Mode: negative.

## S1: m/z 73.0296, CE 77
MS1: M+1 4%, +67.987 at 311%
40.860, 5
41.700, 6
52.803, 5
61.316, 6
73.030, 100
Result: The ion is C3H5O2-. This scan alone may not settle the call. tR 16.6 min.

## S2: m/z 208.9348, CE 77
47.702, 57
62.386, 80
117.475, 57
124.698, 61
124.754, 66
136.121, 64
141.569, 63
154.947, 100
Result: Best ion formula, uncertain: C5H3Cl2N2OS-. This scan alone may not settle the call. Some main peaks are unassigned, so the spectrum may be mixed. tR 16.5 min.

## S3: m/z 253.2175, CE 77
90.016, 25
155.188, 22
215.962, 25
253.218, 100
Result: The ion is C16H29O2-. The spectrum may be mixed. tR 16.5 min.

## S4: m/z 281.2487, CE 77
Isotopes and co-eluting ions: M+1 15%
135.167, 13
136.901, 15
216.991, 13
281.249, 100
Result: The ion is C18H33O2-. tR 16.5 min.

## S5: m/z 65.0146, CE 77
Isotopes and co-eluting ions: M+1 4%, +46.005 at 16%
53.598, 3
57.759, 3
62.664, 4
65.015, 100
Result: Best ion formula, uncertain: C3HN2-. This scan alone may not settle the call. tR 16.5 min.

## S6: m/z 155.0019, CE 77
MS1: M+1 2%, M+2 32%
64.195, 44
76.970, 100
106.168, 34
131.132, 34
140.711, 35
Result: The ion is C3H7O5S-. This scan alone may not settle the call. tR 16.5 min.

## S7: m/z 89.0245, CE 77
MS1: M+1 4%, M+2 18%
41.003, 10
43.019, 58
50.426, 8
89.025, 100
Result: The ion is C3H5O3-. tR 16.6 min.
Annotated peaks: 41.003 C2HO- (CH4O2 lost) | 43.019 C2H3O- (CH2O2 lost) | 89.025 precursor

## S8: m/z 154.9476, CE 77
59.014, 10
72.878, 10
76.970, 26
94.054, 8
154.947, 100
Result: The ion is C2H3O4S2-. This scan alone may not settle the call. The spectrum may be mixed. tR 16.5 min.
Annotated peaks: 59.014 C2H3O2- (O2S2 lost) | 76.970 CHO2S- (CH2O2S lost) | 154.947 precursor

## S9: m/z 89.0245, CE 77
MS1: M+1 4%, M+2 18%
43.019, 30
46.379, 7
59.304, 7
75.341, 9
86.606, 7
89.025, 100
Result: The ion is C3H5O3-. This scan alone may not settle the call. tR 16.5 min.
Annotated peaks: 43.019 C2H3O- (CH2O2 lost) | 89.025 precursor

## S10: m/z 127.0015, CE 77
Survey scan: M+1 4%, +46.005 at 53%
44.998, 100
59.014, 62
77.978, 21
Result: Reads as salt cluster ion (C3H4O4Na-). This scan alone may not settle the call. tR 16.5 min.

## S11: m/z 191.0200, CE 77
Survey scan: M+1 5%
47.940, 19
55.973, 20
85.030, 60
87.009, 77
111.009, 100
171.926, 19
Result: [M-H]- of C6H8O7; probably Citric acid, O=C(O)CC(O)(CC(=O)O)C(=O)O or a near isomer. Class: Carboxylic acids and derivatives. tR 16.5 min.
Annotated peaks: 85.030 C4H5O2- | 87.009 C3H3O3- | 111.009 C5H3O3- (CH4O4 lost)
Ranked candidates for C6H8O7 [M-H]-: Citric acid, O=C(O)CC(O)(CC(=O)O)C(=O)O, p=0.41 | 2-[(3R)-3,5,5-trihydroxy-2-oxooxolan-3-yl]acetic acid, O=C(O)CC1(O)CC(O)(O)OC1=O, p=0.04 | 2-(dioxiran-3-ylmethyl)-2-hydroxybutanedioic acid, O=C(O)CC(O)(CC1OO1)C(=O)O, p=0.03 | other, p=0.52

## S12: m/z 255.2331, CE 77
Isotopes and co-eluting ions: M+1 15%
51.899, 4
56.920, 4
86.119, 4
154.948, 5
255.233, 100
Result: The ion is C16H31O2-. tR 16.5 min.

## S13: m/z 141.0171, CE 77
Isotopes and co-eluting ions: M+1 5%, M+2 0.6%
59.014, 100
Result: Best ion formula, uncertain: C4H6NaO4-. This ion alone may not settle the call. tR 16.5 min.
Annotated peaks: 59.014 C2H3O2- (C2H3NaO2 lost)

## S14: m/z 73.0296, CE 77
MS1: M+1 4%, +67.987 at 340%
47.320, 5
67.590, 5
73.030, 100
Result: Best ion formula, uncertain: C3H5O2-. This scan alone may not settle the call. tR 16.5 min.

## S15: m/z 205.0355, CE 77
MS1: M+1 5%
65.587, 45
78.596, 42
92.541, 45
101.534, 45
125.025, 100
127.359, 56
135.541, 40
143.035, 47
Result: Ion C7H9O7-, likely [M-H]- of C7H10O7; structure open. Some main peaks are unassigned, so the spectrum may be mixed. tR 16.5 min.

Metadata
Species: Escherichia coli
Acquired on: Thermo Orbitrap Exploris 240
Treatment: untreated growth control
Strain: clinical isolate
Material: bacterial cell pellet
Time: 4 h
Title: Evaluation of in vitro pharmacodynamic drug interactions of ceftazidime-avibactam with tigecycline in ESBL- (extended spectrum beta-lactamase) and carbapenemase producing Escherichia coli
